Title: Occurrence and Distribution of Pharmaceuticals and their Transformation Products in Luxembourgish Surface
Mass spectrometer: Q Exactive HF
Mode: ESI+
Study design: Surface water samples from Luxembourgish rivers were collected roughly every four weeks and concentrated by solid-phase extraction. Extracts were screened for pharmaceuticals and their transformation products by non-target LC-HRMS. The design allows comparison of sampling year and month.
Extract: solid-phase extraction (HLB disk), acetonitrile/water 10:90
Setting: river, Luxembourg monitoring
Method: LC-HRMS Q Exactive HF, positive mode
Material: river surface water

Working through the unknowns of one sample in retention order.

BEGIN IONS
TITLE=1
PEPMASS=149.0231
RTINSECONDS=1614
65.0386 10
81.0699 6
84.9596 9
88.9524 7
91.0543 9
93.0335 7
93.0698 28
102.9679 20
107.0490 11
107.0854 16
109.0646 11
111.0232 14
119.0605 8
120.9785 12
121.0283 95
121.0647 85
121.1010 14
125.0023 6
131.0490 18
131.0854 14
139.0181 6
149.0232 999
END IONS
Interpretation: Composition C8H5O3+; not identified further. This scan alone may not settle the call.

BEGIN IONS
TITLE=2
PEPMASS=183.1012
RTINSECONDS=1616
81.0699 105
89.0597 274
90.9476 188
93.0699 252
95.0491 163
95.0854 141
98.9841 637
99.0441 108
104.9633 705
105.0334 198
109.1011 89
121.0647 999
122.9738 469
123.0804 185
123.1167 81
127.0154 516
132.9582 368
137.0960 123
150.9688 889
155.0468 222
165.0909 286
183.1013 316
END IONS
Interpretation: C10H15O3+; most likely C10H14O3 as [M+H]+. No structure assigned. Some main peaks are unassigned, so the spectrum may be mixed.

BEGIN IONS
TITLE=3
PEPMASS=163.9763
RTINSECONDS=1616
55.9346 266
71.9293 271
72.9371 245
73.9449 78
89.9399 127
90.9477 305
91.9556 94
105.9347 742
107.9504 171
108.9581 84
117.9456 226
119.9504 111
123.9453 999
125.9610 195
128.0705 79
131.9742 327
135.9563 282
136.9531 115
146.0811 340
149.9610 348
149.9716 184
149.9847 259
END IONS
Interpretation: Reads as inorganic or metal-containing ion.

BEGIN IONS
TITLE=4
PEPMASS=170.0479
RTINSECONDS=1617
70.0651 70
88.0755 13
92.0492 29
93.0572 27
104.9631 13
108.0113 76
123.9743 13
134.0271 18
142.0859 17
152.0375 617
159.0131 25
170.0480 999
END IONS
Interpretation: [M+H]+ of C4H11NO4S; a weak lead is 2-(2-hydroxyethylamino)ethanesulfonic acid, O=S(=O)(O)CCNCCO or something close to it. Likely class: Organic sulfonic acids and derivatives.
Chance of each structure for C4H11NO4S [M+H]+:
- 2-(2-hydroxyethylamino)ethanesulfonic acid, O=S(=O)(O)CCNCCO, p=0.45
- something else, p=0.55
Assigned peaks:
- 170.0480 C4H12NO4S+ precursor
- 152.0375 C4H10NO3S+ (H2O lost)
- 108.0113 C2H6NO2S+ (C2H6O2 lost)
- 70.0651 C4H8N+ (H4O4S lost)

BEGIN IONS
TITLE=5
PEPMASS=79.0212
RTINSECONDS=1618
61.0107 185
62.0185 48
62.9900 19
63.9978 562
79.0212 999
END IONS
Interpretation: [M+H]+ of C2H6OS: Dimethyl sulfoxide, C[S+](C)[O-].
Chance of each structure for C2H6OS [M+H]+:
- Dimethyl sulfoxide, C[S+](C)[O-], p=0.90
- something else, p=0.10
Assigned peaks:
- 79.0212 C2H7OS+ precursor
- 61.0107 C2H5S+ (H2O lost)

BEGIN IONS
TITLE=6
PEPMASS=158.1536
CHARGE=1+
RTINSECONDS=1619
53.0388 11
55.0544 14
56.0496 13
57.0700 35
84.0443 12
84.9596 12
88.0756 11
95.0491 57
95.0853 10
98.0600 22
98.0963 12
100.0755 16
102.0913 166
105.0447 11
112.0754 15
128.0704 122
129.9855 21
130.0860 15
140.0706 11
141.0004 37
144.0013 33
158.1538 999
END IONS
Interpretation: Tentative composition C9H20NO+. This spectrum alone may not be enough to confirm it.

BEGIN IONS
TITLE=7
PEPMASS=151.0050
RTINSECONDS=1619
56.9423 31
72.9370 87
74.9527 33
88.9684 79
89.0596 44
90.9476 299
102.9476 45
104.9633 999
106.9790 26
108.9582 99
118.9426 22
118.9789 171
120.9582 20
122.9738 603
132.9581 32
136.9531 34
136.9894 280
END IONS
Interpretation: Reads as inorganic or metal-containing ion.

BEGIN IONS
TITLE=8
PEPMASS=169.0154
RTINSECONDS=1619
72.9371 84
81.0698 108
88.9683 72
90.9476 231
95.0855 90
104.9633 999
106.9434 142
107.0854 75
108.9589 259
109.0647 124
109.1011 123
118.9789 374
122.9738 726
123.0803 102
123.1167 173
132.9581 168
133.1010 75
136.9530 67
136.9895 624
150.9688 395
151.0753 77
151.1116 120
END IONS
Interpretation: Reads as iron adduct ion (FeC3H13O4+).

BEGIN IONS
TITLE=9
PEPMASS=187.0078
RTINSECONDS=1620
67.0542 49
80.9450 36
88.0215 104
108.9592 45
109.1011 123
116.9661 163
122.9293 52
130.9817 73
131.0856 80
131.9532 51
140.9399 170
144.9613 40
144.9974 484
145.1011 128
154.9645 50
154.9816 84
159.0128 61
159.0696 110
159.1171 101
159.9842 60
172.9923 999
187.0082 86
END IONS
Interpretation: Neutral losses: C2H2O to 144.9974.

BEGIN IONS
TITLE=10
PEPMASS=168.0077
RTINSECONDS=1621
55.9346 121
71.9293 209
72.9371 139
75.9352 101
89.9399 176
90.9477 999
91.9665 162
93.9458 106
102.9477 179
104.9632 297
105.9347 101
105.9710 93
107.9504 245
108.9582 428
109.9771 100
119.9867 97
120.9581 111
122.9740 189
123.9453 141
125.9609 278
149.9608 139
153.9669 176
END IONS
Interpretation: Reads as inorganic or metal-containing ion.

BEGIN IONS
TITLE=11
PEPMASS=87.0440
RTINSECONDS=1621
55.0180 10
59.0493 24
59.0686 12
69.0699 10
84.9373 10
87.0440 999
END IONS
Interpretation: C4H7O2+; most likely C4H6O2 as [M+H]+. No structure assigned.
Chance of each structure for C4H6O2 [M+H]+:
- 2-methoxy-3-methyloxirene, COC1=C(C)O1, p=0.23
- 3,3-dimethyloxiran-2-one, CC1(C)OC1=O, p=0.10
- prop-1-ynoxymethanol, CC#COCO, p=0.09
- something else, p=0.58
Assigned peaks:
- 87.0440 C4H7O2+ precursor
- 59.0493 C3H7O+ (CO lost)
- 55.0180 C3H3O+ (CH4O lost)

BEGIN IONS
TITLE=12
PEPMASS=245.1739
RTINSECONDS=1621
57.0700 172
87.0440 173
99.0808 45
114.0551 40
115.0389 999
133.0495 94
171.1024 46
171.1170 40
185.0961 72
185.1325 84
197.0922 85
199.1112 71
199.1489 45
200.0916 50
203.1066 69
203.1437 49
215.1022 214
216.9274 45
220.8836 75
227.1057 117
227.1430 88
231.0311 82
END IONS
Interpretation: Tentative composition C13H25O4+.
Assigned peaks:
- 171.1024 C9H15O3+ (C4H10O lost)
- 133.0495 C5H9O4+
- 115.0389 C5H7O3+
- 99.0808 C6H11O+
- 87.0440 C4H7O2+
- 57.0700 C4H9+

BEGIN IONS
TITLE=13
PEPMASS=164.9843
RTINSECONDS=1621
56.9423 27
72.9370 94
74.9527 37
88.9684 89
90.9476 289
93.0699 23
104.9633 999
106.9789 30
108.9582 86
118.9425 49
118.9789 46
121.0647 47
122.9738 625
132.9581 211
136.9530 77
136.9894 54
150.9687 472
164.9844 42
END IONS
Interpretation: Reads as iron adduct ion (FeC3H9O4+).

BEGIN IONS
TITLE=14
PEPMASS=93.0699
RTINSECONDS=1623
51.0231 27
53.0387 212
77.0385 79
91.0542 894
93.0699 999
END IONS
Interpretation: Composition C7H9+; not identified further.

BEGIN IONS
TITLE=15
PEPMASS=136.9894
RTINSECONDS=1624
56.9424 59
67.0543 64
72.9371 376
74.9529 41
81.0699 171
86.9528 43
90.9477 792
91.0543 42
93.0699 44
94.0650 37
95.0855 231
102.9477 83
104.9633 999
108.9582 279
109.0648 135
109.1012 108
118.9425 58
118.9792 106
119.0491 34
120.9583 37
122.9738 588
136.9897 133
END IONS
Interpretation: Reads as inorganic or metal-containing ion.
